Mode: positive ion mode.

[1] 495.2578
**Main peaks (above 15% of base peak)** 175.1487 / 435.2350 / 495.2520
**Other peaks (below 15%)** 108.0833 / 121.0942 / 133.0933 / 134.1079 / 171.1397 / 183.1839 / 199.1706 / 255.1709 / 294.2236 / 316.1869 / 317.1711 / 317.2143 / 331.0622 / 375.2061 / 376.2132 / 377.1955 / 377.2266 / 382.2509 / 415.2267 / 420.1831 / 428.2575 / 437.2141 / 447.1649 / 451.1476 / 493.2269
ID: Tentative composition C24H40NaO9+. A better scan would help confirm this. Retention time: 5.5 min.

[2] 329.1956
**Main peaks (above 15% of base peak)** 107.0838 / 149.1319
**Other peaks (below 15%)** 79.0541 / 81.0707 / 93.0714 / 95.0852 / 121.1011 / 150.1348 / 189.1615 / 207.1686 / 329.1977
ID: C17H29O6+; most likely C17H28O6 as [M+H]+. No structure assigned. A better scan would help confirm this. Estimated probability 0.88. Retention time: 5.3 min.
Assigned peaks: 79.0541 C6H7+ | 81.0707 C6H9+ | 121.1011 C9H13+ | 149.1319 C11H17+ | 329.1977 C17H29O6+ precursor

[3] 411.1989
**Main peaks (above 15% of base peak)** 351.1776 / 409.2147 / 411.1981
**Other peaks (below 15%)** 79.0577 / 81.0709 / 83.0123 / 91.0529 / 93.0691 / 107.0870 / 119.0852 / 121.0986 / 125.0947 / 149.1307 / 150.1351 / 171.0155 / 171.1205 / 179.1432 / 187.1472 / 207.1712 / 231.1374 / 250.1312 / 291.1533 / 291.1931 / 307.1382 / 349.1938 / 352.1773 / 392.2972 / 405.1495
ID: Tentative composition C19H32NaO8+. A better scan would help confirm this. Estimated probability 0.82. Retention time: 5.3 min.
Assigned peaks: 83.0123 C4H3O2+ | 93.0691 C7H9+ | 119.0852 C9H11+ | 179.1432 C12H19O+ | 187.1472 C14H19+ | 207.1712 C12H24NaO+ | 307.1382 C13H23O8+ | 351.1776 C17H28NaO6+ (loss of C2H4O2) | 411.1981 C19H32NaO8+ precursor

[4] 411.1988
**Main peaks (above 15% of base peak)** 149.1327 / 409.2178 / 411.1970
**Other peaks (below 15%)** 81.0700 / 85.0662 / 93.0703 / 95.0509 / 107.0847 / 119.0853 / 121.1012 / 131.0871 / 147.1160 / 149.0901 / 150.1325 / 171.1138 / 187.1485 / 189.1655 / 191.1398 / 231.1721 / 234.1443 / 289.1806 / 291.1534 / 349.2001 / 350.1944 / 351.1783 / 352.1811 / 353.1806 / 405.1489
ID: C19H32NaO8+; most likely C19H32O8 as [M+Na]+. No structure assigned. Estimated probability 0.94. Retention time: 5.3 min.
Assigned peaks: 81.0700 C6H9+ | 93.0703 C7H9+ | 107.0847 C8H11+ | 119.0853 C9H11+ | 121.1012 C9H13+ | 147.1160 C11H15+ | 149.1327 C11H17+ | 187.1485 C14H19+ | 191.1398 C11H20NaO+ | 231.1721 C14H24NaO+ | 289.1806 C18H25O3+ | 411.1970 C19H32NaO8+ precursor

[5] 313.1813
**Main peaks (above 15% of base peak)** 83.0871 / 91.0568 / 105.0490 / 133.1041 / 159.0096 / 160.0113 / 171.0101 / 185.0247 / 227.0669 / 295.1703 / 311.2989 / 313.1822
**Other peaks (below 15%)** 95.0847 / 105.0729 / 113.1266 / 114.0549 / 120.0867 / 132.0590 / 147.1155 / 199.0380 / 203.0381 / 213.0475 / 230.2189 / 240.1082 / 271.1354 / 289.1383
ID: Tentative composition C17H29O3S+. A better scan would help confirm this. Retention time: 5.3 min.

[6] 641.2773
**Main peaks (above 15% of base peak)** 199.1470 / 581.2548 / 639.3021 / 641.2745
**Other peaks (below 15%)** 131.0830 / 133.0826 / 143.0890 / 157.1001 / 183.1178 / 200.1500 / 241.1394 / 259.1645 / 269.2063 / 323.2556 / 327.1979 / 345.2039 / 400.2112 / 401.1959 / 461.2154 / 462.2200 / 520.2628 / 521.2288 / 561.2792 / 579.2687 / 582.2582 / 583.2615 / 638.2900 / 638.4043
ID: Mass differences fit C2H4O2 to 581.2548, C6H12O6 to 461.2154. Fragments with one fitting formula: 157.1001 C12H13+. Retention time: 5.3 min.

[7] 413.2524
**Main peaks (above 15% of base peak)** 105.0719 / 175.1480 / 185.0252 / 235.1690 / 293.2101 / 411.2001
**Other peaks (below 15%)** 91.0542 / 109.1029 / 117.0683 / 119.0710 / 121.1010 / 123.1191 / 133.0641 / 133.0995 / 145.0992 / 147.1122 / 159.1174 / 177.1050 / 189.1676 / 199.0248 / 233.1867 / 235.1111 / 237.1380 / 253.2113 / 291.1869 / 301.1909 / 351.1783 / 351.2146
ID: Tentative composition C22H37O7+. Estimated probability 0.57. Retention time: 5.4 min.
Chance of each structure for C22H36O7 [M+H]+: 13% conyzanol B, C=C1CCC2C(C)(C(=O)O)CCCC2(C)C1CCC1(O)C(OC)OC(OC)C1O | 87% something else
Assigned peaks: 91.0542 C7H7+ | 119.0710 C5H11O3+ | 121.1010 C9H13+ | 133.0641 C9H9O+ | 159.1174 C12H15+ | 175.1480 C13H19+ | 235.1690 C15H23O2+ | 293.2101 C18H29O3+ | 351.1783 C19H27O6+ (loss of C3H10O) | 351.2146 C20H31O5+ (loss of C2H6O2)

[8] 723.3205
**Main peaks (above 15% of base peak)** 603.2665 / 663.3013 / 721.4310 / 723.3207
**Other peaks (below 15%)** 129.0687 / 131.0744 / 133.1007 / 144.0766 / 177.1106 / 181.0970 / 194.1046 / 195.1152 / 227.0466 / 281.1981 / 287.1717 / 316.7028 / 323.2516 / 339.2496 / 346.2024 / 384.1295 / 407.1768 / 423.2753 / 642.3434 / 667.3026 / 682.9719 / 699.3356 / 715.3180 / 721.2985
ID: Tentative composition C34H52NaO15+. A better scan would help confirm this. Retention time: 5.4 min.

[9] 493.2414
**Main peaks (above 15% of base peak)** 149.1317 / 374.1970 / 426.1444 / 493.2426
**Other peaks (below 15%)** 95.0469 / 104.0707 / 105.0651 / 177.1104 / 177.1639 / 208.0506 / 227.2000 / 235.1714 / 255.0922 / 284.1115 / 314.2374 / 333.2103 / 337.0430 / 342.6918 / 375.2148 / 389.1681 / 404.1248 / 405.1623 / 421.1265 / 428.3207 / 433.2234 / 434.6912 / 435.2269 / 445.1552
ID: Tentative composition C24H38NaO9+. A better scan would help confirm this. Retention time: 5.3 min.

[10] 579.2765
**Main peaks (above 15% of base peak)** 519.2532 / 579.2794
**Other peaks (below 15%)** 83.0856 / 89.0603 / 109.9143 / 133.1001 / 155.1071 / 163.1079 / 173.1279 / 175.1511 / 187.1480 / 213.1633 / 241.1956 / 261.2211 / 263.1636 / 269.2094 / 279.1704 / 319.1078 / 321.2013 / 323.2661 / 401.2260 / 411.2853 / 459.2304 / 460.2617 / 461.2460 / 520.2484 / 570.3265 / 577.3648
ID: Tentative composition C28H44NaO11+. Estimated probability 0.57. Retention time: 5.5 min.
Assigned peaks: 83.0856 C6H11+ | 89.0603 C4H9O2+ | 155.1071 C9H15O2+ | 163.1079 C9H16NaO+ | 187.1480 C14H19+ | 213.1633 C16H21+ | 241.1956 C18H25+ | 261.2211 C18H29O+ | 263.1636 C16H23O3+ | 279.1704 C18H24NaO+ | 321.2013 C17H30NaO4+ | 411.2853 C25H40NaO3+ | 519.2532 C26H40NaO9+ (loss of C2H4O2) | 579.2794 C28H44NaO11+ precursor

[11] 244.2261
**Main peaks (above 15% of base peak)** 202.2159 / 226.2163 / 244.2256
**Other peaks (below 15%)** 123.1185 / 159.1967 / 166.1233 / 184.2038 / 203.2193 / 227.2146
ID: C14H30NO2+; most likely C14H29NO2 as [M+H]+. No structure assigned. A better scan would help confirm this. Estimated probability 0.83. Retention time: 5.4 min.
Chance of each structure for C14H29NO2 [M+H]+: 31% N-lauroylethanolamine, CCCCCCCCCCCC(=O)NCCO | 69% something else
Assigned peaks: 202.2159 C12H28NO+ (loss of C2H2O) | 226.2163 C14H28NO+ (loss of H2O) | 244.2256 C14H30NO2+ precursor

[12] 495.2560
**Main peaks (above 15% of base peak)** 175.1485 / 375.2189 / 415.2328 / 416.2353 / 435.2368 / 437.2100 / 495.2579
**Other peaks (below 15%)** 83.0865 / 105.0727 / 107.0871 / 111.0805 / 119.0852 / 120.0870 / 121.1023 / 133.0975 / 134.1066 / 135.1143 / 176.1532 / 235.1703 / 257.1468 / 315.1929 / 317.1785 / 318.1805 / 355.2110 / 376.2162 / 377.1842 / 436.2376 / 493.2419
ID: Tentative composition C24H40NaO9+. A better scan would help confirm this. Retention time: 5.4 min.

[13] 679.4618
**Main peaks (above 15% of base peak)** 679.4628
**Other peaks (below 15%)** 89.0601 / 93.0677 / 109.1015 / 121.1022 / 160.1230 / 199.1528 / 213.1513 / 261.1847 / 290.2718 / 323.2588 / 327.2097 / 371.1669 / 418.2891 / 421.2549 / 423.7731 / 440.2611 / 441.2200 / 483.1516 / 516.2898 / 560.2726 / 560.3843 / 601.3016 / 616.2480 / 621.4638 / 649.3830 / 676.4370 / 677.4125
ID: Tentative composition C33H68NaO12+. This ion alone may not settle the call. Retention time: 5.4 min.

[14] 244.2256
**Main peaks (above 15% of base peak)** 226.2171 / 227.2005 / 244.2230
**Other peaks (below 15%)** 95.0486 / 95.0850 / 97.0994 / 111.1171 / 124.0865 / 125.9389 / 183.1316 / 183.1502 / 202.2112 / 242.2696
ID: Ranked ion formulas (unconfirmed): C14H30NO2+, score 0.90. The first would be C14H29NO2 as [M+H]+. Under C14H30NO2+: fragments: 227.2005 C14H27O2+, 226.2171 C14H28NO+, 111.1171 C8H15+, 95.0850 C7H11+, 95.0486 C6H7O+. Retention time: 5.4 min.

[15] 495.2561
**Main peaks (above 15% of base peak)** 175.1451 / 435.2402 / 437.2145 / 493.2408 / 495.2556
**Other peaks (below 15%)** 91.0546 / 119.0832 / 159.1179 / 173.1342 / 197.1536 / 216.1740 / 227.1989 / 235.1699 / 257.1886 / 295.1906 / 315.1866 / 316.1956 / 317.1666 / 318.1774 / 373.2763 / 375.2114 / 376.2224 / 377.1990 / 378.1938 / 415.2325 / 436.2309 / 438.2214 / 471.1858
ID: Tentative composition C24H40NaO9+. A better scan would help confirm this. Retention time: 5.4 min.

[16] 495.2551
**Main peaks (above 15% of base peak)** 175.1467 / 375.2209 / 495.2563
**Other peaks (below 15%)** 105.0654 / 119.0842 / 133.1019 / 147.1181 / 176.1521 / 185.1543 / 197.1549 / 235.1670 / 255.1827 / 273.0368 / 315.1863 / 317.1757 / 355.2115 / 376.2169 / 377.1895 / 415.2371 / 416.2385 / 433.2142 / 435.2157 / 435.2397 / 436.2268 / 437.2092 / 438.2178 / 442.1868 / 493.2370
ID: Tentative composition C24H40NaO9+. A better scan would help confirm this. Retention time: 5.4 min.

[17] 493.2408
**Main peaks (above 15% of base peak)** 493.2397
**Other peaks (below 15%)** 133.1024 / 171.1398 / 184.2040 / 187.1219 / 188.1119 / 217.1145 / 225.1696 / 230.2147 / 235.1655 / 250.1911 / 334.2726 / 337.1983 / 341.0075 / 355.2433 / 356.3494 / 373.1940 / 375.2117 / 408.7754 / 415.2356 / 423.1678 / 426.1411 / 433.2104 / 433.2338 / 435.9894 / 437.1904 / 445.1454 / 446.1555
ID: Tentative composition C24H38NaO9+. A better scan would help confirm this. Retention time: 5.3 min.

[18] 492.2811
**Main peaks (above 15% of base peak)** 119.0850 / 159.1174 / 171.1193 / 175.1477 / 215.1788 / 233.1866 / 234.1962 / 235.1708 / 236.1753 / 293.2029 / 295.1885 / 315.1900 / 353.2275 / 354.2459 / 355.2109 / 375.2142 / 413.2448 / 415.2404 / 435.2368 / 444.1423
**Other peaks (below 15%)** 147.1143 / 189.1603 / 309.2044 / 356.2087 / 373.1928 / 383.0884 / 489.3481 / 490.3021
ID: Ion formula C23H42NO10+; adduct and structure open. A better scan would help confirm this. Estimated probability 0.92. Retention time: 5.4 min.
Assigned peaks: 119.0850 C9H11+ | 159.1174 C12H15+ | 175.1477 C13H19+ | 215.1788 C16H23+ | 234.1962 C16H26O+• | 236.1753 C15H24O2+• | 295.1885 C17H27O4+ | 309.2044 C18H29O4+ | 354.2459 C16H36NO7+ | 355.2109 C19H31O6+ | 375.2142 C22H31O5+

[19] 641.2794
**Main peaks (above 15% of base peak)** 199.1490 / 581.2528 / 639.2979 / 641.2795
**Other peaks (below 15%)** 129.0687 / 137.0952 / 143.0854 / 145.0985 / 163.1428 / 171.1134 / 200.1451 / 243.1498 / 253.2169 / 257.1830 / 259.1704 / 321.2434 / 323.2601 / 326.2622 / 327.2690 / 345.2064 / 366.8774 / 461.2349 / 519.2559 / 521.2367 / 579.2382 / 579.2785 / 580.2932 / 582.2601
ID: Fragments with one fitting formula: 163.1428 C7H19N2O2+, 143.0854 C11H11+. Retention time: 5.4 min.

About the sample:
Source: Homo sapiens
Acquired on: maXis
Preparation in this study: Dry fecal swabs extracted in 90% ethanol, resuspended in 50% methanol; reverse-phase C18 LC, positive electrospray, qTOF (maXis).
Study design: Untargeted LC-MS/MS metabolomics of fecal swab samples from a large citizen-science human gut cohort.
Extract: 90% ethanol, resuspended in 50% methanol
Material: feces
Dataset: AmericanGut3K dataset
